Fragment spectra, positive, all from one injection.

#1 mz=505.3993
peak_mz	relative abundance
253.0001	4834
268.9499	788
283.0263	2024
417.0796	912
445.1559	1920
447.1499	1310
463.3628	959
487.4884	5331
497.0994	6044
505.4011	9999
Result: Best ion formula, uncertain: C30H53N2O4+. A better scan would help confirm this. Some main peaks are unassigned, so the spectrum may be mixed. RT = 1603 s

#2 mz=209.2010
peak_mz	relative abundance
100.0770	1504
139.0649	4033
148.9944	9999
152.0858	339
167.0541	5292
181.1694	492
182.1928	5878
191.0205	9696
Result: Ion formula C13H25N2+; adduct and structure open. A better scan would help confirm this. Some main peaks are unassigned, so the spectrum may be mixed. RT = 1605 s

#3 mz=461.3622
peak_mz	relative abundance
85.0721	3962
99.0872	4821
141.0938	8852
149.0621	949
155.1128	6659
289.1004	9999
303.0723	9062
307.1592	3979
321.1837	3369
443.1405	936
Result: Best ion formula, uncertain: C29H49O4+. A better scan would help confirm this. Some main peaks are unassigned, so the spectrum may be mixed. RT = 1606 s

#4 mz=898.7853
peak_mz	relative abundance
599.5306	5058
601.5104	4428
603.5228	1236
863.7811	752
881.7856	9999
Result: Best ion formula, uncertain: C57H104NO6+. A better scan would help confirm this. Confidence 0.74. RT = 1636 s.
Peak assignments: 881.7856 = C57H103NO5+•; 603.5228 = C38H69NO4+•

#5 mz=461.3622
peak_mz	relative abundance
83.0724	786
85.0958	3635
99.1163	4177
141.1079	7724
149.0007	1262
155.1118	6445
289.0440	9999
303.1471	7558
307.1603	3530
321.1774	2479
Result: Best ion formula, uncertain: C29H49O4+. This ion alone may not settle the call. Some main peaks are unassigned, so the spectrum may be mixed. RT = 1637 s

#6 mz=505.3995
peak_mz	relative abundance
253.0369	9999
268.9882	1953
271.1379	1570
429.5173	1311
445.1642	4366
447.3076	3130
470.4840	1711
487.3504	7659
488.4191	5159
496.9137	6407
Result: Best ion formula, uncertain: C30H53N2O4+. A better scan would help confirm this. RT = 1642 s

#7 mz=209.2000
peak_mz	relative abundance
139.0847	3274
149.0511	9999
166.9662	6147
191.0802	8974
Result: Best ion formula, uncertain: C13H25N2+. A better scan would help confirm this. Some main peaks are unassigned, so the spectrum may be mixed. RT = 1643 s

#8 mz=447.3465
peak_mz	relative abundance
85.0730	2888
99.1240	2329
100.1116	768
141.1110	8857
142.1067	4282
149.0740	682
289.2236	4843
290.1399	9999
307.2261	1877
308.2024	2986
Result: Best ion formula, uncertain: C28H47O4+. A better scan would help confirm this. Some main peaks are unassigned, so the spectrum may be mixed. RT = 1645 s

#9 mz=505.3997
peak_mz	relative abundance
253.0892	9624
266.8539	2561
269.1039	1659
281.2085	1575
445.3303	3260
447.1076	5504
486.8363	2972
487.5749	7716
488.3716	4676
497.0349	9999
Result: Best ion formula, uncertain: C30H53N2O4+. A better scan would help confirm this. RT = 1652 s

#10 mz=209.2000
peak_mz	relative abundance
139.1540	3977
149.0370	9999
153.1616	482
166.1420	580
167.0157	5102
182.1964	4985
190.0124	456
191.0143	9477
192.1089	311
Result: Best ion formula, uncertain: C13H25N2+. A better scan would help confirm this. Some main peaks are unassigned, so the spectrum may be mixed. RT = 1653 s

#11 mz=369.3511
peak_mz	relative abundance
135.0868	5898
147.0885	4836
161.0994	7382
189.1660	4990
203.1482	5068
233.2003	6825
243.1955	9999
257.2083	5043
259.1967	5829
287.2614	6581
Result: Ion formula C27H45+; adduct and structure open. A better scan would help confirm this. Some main peaks are unassigned, so the spectrum may be mixed. RT = 1655 s

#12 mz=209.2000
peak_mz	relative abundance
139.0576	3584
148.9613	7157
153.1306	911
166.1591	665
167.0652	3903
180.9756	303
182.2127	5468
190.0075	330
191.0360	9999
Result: Best ion formula, uncertain: C13H25N2+. A better scan would help confirm this. Some main peaks are unassigned, so the spectrum may be mixed. RT = 1662 s

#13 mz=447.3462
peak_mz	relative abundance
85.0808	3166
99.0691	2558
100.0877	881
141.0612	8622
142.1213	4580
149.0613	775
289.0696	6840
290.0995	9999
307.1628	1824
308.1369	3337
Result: Best ion formula, uncertain: C28H47O4+. A better scan would help confirm this. Some main peaks are unassigned, so the spectrum may be mixed. RT = 1663 s

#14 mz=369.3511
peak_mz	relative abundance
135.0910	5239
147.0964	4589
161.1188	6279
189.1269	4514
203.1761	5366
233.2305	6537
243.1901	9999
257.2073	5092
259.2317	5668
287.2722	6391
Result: Best ion formula, uncertain: C27H45+. A better scan would help confirm this. Some main peaks are unassigned, so the spectrum may be mixed. RT = 1664 s

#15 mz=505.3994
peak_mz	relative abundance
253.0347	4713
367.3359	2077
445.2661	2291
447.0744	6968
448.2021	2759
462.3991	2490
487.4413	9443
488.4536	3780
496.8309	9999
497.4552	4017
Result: Best ion formula, uncertain: C30H53N2O4+. A better scan would help confirm this. RT = 1671 s

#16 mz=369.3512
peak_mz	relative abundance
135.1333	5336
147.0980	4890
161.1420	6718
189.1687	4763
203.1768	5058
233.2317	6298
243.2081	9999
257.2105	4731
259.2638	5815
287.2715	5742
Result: Best ion formula, uncertain: C27H45+. A better scan would help confirm this. Some main peaks are unassigned, so the spectrum may be mixed. RT = 1673 s

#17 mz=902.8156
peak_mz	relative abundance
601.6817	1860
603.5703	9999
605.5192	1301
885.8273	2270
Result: Best ion formula, uncertain: C57H108NO6+. RT = 1684 s.
Peak assignments: 603.5703 = C40H75O3+

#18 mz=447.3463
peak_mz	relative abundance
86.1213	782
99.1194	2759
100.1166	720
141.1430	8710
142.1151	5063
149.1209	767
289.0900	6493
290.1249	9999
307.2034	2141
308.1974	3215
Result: Best ion formula, uncertain: C28H47O4+. A better scan would help confirm this. Some main peaks are unassigned, so the spectrum may be mixed. RT = 1686 s

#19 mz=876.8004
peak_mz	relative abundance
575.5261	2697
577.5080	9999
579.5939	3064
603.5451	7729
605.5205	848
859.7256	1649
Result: Best ion formula, uncertain: C55H106NO6+. Confidence 0.90. RT = 1691 s.
Peak assignments: 577.5080 = C36H67NO4+•; 575.5261 = C34H71O6+

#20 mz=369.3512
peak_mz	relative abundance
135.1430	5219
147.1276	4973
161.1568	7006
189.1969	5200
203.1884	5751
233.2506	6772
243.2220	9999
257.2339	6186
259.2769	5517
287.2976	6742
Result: Best ion formula, uncertain: C27H45+. A better scan would help confirm this. Some main peaks are unassigned, so the spectrum may be mixed. RT = 1693 s

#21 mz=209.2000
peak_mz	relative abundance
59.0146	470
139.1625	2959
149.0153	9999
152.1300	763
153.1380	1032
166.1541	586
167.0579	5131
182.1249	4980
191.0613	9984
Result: Best ion formula, uncertain: C13H25N2+. A better scan would help confirm this. Some main peaks are unassigned, so the spectrum may be mixed. RT = 1693 s

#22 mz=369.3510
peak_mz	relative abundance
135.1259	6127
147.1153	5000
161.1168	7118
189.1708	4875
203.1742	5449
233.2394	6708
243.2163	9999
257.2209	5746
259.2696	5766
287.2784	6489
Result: Ion formula C27H45+; adduct and structure open. A better scan would help confirm this. Some main peaks are unassigned, so the spectrum may be mixed. RT = 1702 s

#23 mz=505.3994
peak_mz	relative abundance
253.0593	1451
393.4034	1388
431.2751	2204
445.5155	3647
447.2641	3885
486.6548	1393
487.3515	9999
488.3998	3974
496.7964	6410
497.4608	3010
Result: Best ion formula, uncertain: C30H53N2O4+. A better scan would help confirm this. RT = 1703 s

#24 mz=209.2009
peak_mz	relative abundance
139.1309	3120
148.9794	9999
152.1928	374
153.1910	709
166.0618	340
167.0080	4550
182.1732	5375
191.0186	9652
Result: Ion formula C13H25N2+; adduct and structure open. A better scan would help confirm this. Some main peaks are unassigned, so the spectrum may be mixed. RT = 1703 s

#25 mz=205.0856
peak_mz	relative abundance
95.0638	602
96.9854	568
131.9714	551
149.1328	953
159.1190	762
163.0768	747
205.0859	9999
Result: Ion formula C12H13O3+; adduct and structure open. A better scan would help confirm this. RT = 1708 s

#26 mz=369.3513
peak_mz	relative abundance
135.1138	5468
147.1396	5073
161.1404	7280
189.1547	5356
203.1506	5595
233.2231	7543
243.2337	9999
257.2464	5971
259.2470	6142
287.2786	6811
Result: Best ion formula, uncertain: C27H45+. A better scan would help confirm this. Some main peaks are unassigned, so the spectrum may be mixed. RT = 1711 s

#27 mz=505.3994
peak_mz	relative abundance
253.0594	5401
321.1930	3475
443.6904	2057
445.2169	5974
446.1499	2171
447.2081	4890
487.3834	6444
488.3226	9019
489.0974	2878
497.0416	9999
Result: Best ion formula, uncertain: C30H53N2O4+. RT = 1712 s

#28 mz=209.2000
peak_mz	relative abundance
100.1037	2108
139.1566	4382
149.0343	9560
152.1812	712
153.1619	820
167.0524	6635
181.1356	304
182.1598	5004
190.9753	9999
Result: Best ion formula, uncertain: C13H25N2+. A better scan would help confirm this. Some main peaks are unassigned, so the spectrum may be mixed. RT = 1712 s

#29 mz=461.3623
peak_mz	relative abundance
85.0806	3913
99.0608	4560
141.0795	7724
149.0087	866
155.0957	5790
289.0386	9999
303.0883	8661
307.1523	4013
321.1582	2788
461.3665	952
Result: Best ion formula, uncertain: C29H49O4+. This ion alone may not settle the call. Some main peaks are unassigned, so the spectrum may be mixed. RT = 1713 s

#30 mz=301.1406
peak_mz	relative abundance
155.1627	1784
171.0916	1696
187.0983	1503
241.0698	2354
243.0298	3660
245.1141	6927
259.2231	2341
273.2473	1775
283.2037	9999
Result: Best ion formula, uncertain: C16H22NaO4+. RT = 1715 s

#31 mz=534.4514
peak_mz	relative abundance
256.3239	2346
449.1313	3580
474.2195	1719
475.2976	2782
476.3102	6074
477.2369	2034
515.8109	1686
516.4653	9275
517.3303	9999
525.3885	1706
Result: Best ion formula, uncertain: C33H60NO4+. RT = 1720 s

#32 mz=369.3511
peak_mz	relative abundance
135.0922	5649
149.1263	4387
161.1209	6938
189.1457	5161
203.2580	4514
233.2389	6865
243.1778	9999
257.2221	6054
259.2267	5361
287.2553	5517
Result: Ion formula C27H45+; adduct and structure open. A better scan would help confirm this. Some main peaks are unassigned, so the spectrum may be mixed. RT = 1725 s

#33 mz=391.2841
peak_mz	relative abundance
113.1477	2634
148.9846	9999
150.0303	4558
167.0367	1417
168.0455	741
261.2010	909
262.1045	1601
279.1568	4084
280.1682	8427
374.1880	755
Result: Best ion formula, uncertain: C24H39O4+. RT = 1732 s

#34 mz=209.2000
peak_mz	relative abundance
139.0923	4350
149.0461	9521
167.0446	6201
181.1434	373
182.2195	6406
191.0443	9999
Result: Best ion formula, uncertain: C13H25N2+. A better scan would help confirm this. Some main peaks are unassigned, so the spectrum may be mixed. RT = 1734 s

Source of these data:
Instrument: LTQ Velos ETD
Run type: pooled QC
Method: LC-MS/MS lipidomics, positive mode
Title: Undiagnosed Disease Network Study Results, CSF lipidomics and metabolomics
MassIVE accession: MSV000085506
